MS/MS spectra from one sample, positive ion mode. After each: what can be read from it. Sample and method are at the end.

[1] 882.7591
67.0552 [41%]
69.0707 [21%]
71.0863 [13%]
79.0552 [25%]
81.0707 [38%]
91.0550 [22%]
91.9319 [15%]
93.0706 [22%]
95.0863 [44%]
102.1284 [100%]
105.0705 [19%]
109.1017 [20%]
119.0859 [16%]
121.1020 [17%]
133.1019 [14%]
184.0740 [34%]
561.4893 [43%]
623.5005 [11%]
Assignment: By mass alone: 102.1284 C6H16N+, 95.0863 C7H11+, 93.0706 C7H9+, 91.0550 C7H7+, 81.0707 C6H9+, 79.0552 C6H7+, 69.0707 C5H9+, 67.0552 C5H7+. RT 16.0 min.

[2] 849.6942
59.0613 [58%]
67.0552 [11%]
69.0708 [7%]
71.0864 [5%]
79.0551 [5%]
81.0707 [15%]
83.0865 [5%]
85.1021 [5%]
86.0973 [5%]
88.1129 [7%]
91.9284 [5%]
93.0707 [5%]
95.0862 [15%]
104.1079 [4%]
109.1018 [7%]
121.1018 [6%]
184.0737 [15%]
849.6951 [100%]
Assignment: Fragments: 95.0862 C7H11+, 81.0707 C6H9+, 67.0552 C5H7+. Ion formula C53H94NaO6+; adduct and structure open. Likely class: Glycerolipids. RT 16.0 min.

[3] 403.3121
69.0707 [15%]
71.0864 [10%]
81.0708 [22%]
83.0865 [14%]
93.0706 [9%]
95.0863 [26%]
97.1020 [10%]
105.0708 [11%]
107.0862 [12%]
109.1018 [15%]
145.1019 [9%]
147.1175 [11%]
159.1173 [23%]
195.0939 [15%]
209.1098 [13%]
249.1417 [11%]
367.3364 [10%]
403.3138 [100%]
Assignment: Mass differences fit HCl to 367.3364. By mass alone: 159.1173 C12H15+, 147.1175 C11H15+, 109.1018 C8H13+, 107.0862 C8H11+, 95.0863 C7H11+, 83.0865 C6H11+, 81.0708 C6H9+, 69.0707 C5H9+. Ranked ion formulas (unconfirmed): C28H39N2+, score 0.17. RT 16.0 min.

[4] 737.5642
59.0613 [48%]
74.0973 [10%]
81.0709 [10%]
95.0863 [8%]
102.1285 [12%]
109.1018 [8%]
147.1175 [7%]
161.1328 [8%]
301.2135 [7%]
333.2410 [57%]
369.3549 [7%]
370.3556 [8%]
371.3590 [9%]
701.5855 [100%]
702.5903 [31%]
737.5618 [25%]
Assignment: By mass alone: 147.1175 C11H15+, 109.1018 C8H13+, 102.1285 C6H16N+, 95.0863 C7H11+, 81.0709 C6H9+, 74.0973 C4H12N+, 59.0613 C2H7N2+. RT 16.0 min.

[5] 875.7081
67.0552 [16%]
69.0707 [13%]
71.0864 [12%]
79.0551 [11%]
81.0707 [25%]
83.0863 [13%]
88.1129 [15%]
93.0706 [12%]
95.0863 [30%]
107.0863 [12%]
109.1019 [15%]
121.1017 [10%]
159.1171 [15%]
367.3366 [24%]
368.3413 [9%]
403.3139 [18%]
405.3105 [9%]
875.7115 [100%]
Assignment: Tentative composition C55H96NaO6+. RT 16.0 min.

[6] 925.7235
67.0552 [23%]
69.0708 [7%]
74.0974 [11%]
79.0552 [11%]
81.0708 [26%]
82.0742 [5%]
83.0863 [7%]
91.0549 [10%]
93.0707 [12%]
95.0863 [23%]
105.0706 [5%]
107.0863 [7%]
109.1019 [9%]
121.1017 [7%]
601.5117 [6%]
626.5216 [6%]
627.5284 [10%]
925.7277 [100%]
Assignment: Tentative composition C59H98NaO6+. RT 16.0 min.

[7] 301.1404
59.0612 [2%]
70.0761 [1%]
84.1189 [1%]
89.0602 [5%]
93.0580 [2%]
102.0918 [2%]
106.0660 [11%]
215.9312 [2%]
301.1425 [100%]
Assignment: Tentative composition C16H22NaO4+. This scan alone may not settle the call. RT 16.0 min.

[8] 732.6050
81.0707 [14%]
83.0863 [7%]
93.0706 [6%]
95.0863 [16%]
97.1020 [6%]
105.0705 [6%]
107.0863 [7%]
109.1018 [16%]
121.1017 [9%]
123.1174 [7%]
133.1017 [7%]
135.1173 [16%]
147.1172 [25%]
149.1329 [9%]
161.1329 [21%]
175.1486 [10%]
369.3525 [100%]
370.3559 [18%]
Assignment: By mass alone: 161.1329 C12H17+, 149.1329 C11H17+, 147.1172 C11H15+, 135.1173 C10H15+, 121.1017 C9H13+, 109.1018 C8H13+, 95.0863 C7H11+, 81.0707 C6H9+. RT 16.2 min.

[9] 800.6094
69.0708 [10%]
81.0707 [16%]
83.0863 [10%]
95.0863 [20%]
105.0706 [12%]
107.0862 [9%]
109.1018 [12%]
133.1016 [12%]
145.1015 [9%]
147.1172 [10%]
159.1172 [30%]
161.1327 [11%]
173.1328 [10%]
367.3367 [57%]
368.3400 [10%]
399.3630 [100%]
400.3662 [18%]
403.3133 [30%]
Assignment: By mass alone: 159.1172 C12H15+, 147.1172 C11H15+, 133.1016 C10H13+, 109.1018 C8H13+, 105.0706 C8H9+, 95.0863 C7H11+, 81.0707 C6H9+, 69.0708 C5H9+. RT 16.2 min.

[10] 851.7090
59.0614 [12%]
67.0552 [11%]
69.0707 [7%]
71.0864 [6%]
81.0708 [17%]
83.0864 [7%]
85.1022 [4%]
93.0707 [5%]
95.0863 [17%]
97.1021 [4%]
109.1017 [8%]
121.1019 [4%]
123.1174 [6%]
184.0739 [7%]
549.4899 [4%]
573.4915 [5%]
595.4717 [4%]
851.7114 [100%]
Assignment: By mass alone: 109.1017 C8H13+, 95.0863 C7H11+, 83.0864 C6H11+, 81.0708 C6H9+, 71.0864 C5H11+, 69.0707 C5H9+, 67.0552 C5H7+, 59.0614 C2H7N2+. RT 16.3 min.

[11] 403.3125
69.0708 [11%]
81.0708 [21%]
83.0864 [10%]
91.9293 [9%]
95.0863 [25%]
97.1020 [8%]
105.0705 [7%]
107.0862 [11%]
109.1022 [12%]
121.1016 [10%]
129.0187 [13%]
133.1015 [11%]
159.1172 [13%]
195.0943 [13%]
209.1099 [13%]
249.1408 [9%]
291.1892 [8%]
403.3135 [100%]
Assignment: By mass alone: 159.1172 C12H15+, 133.1015 C10H13+, 109.1022 C8H13+, 107.0862 C8H11+, 95.0863 C7H11+, 83.0864 C6H11+, 81.0708 C6H9+, 69.0708 C5H9+. Ranked ion formulas (unconfirmed): C28H39N2+, score 0.10. RT 16.3 min.

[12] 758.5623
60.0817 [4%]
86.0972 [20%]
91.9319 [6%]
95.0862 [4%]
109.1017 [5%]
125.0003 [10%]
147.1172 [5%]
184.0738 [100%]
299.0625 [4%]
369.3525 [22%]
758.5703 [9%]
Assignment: By mass alone: 147.1172 C11H15+, 86.0972 C5H12N+. RT 16.3 min.

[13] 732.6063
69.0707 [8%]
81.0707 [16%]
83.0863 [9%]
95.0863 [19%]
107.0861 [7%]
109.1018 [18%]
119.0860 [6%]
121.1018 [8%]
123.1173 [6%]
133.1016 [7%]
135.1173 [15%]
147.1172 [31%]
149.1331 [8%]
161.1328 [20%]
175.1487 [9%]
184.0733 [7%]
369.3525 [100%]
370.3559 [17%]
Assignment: By mass alone: 149.1331 C11H17+, 147.1172 C11H15+, 135.1173 C10H15+, 109.1018 C8H13+, 95.0863 C7H11+, 83.0863 C6H11+, 81.0707 C6H9+, 69.0707 C5H9+. RT 16.3 min.

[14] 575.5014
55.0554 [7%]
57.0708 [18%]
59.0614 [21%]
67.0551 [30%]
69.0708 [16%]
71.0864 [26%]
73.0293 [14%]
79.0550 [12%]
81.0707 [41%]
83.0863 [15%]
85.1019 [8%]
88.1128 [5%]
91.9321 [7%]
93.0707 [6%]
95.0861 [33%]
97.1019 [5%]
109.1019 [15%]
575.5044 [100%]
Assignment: Tentative composition C37H67O4+. This spectrum alone may not be enough to confirm it. RT 16.3 min.

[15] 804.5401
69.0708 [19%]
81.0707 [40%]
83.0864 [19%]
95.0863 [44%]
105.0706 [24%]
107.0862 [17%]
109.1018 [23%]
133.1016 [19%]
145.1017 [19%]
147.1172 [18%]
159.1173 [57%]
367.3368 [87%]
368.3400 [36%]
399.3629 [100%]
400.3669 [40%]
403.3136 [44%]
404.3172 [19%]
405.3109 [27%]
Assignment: By mass alone: 159.1173 C12H15+, 145.1017 C11H13+, 109.1018 C8H13+, 105.0706 C8H9+, 95.0863 C7H11+, 83.0864 C6H11+, 81.0707 C6H9+, 69.0708 C5H9+. RT 16.4 min.

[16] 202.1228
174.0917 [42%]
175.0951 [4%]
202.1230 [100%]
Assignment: Mass differences fit C2H4 to 174.0917. Tentatively 6-ethoxy-2,4-dimethylquinoline, CCOc1ccc2nc(C)cc(C)c2c1 (C13H15NO, [M+H]+). RT 16.4 min.
Candidates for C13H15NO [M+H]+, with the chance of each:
6-ethoxy-2,4-dimethylquinoline, CCOc1ccc2nc(C)cc(C)c2c1: 0.66
something else: 0.34

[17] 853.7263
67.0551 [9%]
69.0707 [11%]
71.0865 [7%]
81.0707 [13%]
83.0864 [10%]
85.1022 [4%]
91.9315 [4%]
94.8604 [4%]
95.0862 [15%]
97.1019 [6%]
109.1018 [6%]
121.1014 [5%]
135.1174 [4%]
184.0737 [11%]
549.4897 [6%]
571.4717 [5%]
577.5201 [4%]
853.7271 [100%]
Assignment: By mass alone: 109.1018 C8H13+, 97.1019 C7H13+, 95.0862 C7H11+, 83.0864 C6H11+, 81.0707 C6H9+, 71.0865 C5H11+, 69.0707 C5H9+, 67.0551 C5H7+. RT 16.4 min.

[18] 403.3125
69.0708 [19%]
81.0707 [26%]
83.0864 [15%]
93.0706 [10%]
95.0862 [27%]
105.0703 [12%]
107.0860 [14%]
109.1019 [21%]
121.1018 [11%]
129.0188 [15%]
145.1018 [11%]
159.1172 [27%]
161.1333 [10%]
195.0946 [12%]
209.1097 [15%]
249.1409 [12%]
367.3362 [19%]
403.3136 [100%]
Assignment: Mass differences fit HCl to 367.3362. By mass alone: 121.1018 C9H13+, 109.1019 C8H13+, 107.0860 C8H11+, 105.0703 C8H9+, 95.0862 C7H11+, 83.0864 C6H11+, 81.0707 C6H9+, 69.0708 C5H9+. RT 16.5 min.

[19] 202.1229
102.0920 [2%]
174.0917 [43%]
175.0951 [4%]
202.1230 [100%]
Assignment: Mass differences fit C2H4 to 174.0917. Assigned ions: 174.0917 C11H12NO+, 102.0920 C5H12NO+. Tentatively 6-ethoxy-2,4-dimethylquinoline, CCOc1ccc2nc(C)cc(C)c2c1 (C13H15NO, [M+H]+). RT 16.6 min.
Candidates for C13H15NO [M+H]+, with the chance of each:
6-ethoxy-2,4-dimethylquinoline, CCOc1ccc2nc(C)cc(C)c2c1: 0.66
something else: 0.34

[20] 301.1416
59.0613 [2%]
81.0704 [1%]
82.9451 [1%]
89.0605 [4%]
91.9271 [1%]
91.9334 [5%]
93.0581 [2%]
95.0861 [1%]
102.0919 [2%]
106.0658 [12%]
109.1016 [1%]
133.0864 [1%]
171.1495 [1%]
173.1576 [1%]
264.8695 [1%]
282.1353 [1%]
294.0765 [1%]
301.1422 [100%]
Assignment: Tentative composition C16H22NaO4+. This scan alone may not settle the call. RT 16.7 min.

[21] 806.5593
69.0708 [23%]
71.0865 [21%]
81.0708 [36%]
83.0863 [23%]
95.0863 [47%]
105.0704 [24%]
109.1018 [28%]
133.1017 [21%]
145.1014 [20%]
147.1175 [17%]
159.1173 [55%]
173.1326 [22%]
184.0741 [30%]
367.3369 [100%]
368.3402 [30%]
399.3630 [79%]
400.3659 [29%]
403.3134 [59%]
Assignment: By mass alone: 159.1173 C12H15+, 133.1017 C10H13+, 109.1018 C8H13+, 105.0704 C8H9+, 95.0863 C7H11+, 83.0863 C6H11+, 81.0708 C6H9+, 69.0708 C5H9+. RT 16.7 min.

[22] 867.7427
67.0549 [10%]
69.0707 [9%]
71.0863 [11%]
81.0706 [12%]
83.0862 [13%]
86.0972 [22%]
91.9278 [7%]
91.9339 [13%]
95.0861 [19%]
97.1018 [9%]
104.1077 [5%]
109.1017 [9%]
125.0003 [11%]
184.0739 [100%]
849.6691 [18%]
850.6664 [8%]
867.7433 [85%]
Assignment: By mass alone: 109.1017 C8H13+, 95.0861 C7H11+, 86.0972 C5H12N+, 83.0862 C6H11+, 81.0706 C6H9+, 71.0863 C5H11+, 69.0707 C5H9+, 67.0549 C5H7+. RT 16.8 min.

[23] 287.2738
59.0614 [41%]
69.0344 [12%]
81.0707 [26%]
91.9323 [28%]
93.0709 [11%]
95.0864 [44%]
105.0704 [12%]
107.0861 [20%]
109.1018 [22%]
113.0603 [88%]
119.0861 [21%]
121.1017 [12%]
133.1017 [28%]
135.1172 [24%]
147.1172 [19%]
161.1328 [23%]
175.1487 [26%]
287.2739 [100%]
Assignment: Ion formula C21H35+; adduct and structure open. This scan alone may not settle the call. RT 16.8 min.

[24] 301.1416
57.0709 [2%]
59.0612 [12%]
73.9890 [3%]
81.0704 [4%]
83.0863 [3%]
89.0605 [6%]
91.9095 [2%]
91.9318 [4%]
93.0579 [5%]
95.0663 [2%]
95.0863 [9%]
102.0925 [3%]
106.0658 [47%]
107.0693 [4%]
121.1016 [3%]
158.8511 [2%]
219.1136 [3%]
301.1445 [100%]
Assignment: Tentative composition C16H22NaO4+. This scan alone may not settle the call. RT 16.9 min.

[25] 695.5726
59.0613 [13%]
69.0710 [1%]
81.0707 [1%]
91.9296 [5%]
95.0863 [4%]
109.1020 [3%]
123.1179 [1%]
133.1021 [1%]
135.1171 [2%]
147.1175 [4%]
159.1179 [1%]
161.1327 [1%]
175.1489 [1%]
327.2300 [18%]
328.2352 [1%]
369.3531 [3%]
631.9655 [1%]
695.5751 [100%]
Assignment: Peaks explained: 327.2300 C20H32NaO2+, 147.1175 C11H15+, 95.0863 C7H11+. Tentatively the lipid CE 20:4 (C47H76O2, [M+Na]+). RT 16.9 min.

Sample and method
Sample origin: Homo sapiens
MS platform: Q-Exactive
Preparation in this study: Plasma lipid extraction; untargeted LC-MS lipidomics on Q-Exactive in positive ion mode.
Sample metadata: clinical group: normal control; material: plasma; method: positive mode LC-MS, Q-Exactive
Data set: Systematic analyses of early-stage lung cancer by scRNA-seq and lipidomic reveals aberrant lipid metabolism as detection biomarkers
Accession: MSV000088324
